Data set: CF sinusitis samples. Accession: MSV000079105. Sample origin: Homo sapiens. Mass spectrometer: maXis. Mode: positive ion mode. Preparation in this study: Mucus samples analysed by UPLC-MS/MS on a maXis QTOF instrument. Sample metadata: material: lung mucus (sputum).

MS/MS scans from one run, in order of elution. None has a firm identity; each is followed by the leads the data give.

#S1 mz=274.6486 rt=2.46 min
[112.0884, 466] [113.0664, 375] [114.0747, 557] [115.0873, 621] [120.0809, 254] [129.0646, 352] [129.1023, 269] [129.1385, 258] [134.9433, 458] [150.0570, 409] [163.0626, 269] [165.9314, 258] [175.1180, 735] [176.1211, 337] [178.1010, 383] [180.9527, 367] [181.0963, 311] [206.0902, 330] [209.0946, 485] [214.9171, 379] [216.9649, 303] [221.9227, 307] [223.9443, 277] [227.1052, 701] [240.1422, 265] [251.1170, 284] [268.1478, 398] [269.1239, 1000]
No confident formula. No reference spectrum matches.

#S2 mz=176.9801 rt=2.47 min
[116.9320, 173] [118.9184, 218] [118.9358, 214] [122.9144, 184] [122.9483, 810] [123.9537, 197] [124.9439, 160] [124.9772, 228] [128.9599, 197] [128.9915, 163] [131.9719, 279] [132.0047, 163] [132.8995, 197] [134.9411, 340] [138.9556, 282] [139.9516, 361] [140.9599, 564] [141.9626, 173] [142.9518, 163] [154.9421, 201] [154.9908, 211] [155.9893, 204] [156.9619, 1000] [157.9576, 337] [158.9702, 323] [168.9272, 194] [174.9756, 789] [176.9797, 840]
Likely inorganic or metal-containing ion. Confidence 0.65.

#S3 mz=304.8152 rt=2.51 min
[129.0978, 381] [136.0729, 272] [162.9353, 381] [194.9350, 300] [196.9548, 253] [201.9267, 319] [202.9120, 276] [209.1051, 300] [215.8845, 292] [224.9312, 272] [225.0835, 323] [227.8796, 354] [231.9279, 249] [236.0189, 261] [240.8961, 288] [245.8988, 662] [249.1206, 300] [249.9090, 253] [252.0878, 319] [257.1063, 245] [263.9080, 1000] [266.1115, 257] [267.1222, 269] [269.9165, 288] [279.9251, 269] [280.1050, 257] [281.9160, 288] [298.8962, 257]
Likely inorganic or metal-containing ion. Confidence 0.65.
